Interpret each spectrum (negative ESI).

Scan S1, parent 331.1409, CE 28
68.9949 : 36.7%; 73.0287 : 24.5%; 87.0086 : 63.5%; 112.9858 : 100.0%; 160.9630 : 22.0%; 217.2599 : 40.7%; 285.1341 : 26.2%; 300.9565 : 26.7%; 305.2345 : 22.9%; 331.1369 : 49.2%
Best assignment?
Best ion formula, uncertain: C15H23O8-. This scan alone may not settle the call. The spectrum may be mixed. RT 864 s.

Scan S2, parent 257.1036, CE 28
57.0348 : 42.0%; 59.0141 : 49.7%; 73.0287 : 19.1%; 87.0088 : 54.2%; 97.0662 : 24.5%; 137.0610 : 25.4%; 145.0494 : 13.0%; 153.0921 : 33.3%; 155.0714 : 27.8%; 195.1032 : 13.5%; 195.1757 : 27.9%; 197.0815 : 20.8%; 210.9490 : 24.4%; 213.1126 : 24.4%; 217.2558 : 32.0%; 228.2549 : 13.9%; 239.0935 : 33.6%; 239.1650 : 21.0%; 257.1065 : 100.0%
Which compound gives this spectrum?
Mass differences fit H2O to 239.0935, CO2 to 213.1126, C2H4O2 to 197.0815. Candidate ion formulas, none certain: C12H17O6- (60% of fragment height). Under C12H17O6-: fragment formulas: 239.0935 C12H15O5-, 197.0815 C10H13O4-, 195.1032 C11H15O3-, 155.0714 C8H11O3-, 153.0921 C9H13O2-, 137.0610 C8H9O2-, 97.0662 C6H9O-, 87.0088 C3H3O3-, 73.0287 C3H5O2-, 59.0141 C2H3O2-, 57.0348 C3H5O-. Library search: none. The spectrum may be mixed. RT 865 s.

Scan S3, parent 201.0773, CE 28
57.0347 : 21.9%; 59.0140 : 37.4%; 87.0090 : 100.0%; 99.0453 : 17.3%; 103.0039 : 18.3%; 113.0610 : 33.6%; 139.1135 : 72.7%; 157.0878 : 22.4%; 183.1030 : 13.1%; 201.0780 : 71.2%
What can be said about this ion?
Best ion formula, uncertain: C9H13O5-. This scan alone may not settle the call. The spectrum may be mixed. RT 866 s.
Fragment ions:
201.0780 precursor
157.0878 C8H13O3- (CO2 lost)
113.0610 C6H9O2- (C3H4O3 lost)
103.0039 C3H3O4- (C6H10O lost)
99.0453 C5H7O2- (C4H6O3 lost)
87.0090 C3H3O3- (C6H10O2 lost)
59.0140 C2H3O2- (C7H10O3 lost)
57.0347 C3H5O- (C6H8O4 lost)

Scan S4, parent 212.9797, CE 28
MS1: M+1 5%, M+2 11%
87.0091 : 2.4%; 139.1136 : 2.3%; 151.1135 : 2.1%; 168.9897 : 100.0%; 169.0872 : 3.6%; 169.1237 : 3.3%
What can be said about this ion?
[M-H]- of C4HF7O2; best candidate, uncertain: PFBA, O=C(O)C(F)(F)C(F)(F)C(F)(F)F. Likely class: Alkyl halides. RT 867 s.
Fragment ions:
168.9897 C3F7- (CO2 lost)
Possible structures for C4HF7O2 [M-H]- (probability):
58% PFBA, O=C(O)C(F)(F)C(F)(F)C(F)(F)F
42% something else

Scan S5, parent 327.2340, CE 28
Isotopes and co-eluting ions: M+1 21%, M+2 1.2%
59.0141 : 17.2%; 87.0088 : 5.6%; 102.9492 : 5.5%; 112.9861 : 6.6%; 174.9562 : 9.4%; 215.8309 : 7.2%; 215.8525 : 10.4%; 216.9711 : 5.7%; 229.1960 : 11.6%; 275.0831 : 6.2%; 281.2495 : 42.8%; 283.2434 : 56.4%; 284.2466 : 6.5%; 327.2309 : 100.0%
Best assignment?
Mass differences fit CO2 to 283.2434. Fragments with one fitting formula: 87.0088 C3H3O3-, 59.0141 C2H3O2-. Formula: undetermined. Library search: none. RT 868 s.

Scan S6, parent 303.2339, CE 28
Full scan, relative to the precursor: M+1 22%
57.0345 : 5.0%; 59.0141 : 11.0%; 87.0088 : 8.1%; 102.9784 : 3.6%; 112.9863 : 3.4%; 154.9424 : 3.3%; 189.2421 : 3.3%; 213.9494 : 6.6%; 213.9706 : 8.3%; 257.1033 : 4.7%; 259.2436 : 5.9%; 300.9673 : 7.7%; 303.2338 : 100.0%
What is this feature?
Best ion formula, uncertain: C20H31O2-. This scan alone may not settle the call. RT 868 s.

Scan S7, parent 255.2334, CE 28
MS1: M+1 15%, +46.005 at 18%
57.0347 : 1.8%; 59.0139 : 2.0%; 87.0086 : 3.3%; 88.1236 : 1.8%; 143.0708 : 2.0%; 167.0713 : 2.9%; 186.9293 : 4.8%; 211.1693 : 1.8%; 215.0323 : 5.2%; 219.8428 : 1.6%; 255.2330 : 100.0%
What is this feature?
Likely formula C16H32O2 ([M-H]-, ion C16H31O2-). RT 870 s.

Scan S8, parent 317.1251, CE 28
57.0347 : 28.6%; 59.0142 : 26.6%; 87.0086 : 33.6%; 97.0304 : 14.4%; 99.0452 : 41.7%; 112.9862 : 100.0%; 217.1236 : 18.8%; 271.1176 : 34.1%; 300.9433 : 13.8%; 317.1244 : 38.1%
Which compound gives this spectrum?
Composition C14H21O8-; not identified further. The spectrum may be mixed. RT 870 s.

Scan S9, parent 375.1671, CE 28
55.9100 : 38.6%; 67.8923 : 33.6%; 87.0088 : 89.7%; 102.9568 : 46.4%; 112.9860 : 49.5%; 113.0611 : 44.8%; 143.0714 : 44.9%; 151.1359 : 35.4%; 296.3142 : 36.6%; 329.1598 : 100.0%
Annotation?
Best ion formula, uncertain: C17H27O9-. The spectrum may be mixed. RT 871 s.
Fragment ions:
329.1598 C16H25O7- (CH2O2 lost)
143.0714 C7H11O3-
113.0611 C6H9O2-
87.0088 C3H3O3-

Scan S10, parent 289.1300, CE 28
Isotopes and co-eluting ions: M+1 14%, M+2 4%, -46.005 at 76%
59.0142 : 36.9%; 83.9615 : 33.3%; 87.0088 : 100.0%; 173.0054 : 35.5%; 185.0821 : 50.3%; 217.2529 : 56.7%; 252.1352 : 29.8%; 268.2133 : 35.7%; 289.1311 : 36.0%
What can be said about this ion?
Best ion formula, uncertain: C13H21O7-. RT 871 s.

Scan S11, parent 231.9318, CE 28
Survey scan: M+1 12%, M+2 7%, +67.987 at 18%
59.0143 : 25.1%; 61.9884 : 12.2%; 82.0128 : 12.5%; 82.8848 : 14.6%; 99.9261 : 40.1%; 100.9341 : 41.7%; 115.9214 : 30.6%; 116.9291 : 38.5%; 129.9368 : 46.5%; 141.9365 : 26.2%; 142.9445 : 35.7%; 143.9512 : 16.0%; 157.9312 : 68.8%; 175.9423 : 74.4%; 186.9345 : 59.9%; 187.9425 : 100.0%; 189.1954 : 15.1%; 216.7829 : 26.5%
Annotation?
Likely inorganic or metal-containing ion. RT 872 s.

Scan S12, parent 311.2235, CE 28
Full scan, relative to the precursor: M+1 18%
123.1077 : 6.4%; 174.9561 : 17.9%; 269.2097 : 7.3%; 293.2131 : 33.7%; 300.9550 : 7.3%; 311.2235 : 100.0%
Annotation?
Composition C18H31O4-; not identified further. RT 873 s.

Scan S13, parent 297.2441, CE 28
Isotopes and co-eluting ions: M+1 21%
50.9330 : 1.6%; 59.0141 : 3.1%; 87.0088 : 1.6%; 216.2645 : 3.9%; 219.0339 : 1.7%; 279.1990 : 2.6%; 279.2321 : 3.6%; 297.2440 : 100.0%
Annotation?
Composition C18H33O3-; not identified further. RT 873 s.

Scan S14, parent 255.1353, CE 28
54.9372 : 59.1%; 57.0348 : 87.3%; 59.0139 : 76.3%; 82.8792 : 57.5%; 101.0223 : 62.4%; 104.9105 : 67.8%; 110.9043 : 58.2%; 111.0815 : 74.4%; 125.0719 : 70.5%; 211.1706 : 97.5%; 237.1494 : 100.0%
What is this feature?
Best ion formula, uncertain: C12H19N2O4-. This scan alone may not settle the call. The spectrum may be mixed. RT 873 s.

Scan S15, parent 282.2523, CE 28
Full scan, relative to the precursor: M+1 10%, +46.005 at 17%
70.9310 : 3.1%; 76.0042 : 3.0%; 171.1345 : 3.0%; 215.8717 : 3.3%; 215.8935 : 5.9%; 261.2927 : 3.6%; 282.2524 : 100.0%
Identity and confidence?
Best ion formula, uncertain: C18H33O2-. The selected precursor is its M+1 isotope peak. RT 873 s.

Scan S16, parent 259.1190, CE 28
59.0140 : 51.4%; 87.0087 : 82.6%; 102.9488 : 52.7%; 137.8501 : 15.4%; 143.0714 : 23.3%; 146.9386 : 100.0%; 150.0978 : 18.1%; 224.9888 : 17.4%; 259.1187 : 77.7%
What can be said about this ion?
Composition C12H19O6-; not identified further. This scan alone may not settle the call. The spectrum may be mixed. RT 874 s.

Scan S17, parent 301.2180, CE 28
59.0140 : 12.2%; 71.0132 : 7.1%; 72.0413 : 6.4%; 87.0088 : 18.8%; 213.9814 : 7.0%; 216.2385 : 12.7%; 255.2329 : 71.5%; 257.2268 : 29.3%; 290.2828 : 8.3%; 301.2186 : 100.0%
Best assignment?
Composition C20H29O2-; not identified further. The spectrum may be mixed. RT 874 s.

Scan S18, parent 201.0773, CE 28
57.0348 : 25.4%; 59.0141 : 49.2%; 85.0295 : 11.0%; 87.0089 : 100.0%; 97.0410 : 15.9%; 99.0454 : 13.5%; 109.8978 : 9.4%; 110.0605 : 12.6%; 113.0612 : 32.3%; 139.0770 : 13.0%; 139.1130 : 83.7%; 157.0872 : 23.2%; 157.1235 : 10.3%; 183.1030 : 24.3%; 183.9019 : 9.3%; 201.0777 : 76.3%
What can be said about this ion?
Best ion formula, uncertain: C9H13O5-. This scan alone may not settle the call. The spectrum may be mixed. RT 874 s.
Fragment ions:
201.0777 precursor
157.0872 C8H13O3- (CO2 lost)
139.0770 C8H11O2- (CH2O3 lost)
113.0612 C6H9O2- (C3H4O3 lost)
99.0454 C5H7O2- (C4H6O3 lost)
87.0089 C3H3O3- (C6H10O2 lost)
85.0295 C4H5O2- (C5H8O3 lost)
59.0141 C2H3O2- (C7H10O3 lost)
57.0348 C3H5O- (C6H8O4 lost)

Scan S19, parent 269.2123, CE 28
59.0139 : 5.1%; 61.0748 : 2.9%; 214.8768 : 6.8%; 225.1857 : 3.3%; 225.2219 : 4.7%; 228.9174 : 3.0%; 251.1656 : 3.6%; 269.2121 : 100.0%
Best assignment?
Best ion formula, uncertain: C16H29O3-. The spectrum may be mixed. RT 875 s.

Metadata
Source: Mus musculus
Mass spectrometer: Thermo Q Exactive HF hybrid Orbitrap
Medium: standard chow diet
Material: liver
Dataset: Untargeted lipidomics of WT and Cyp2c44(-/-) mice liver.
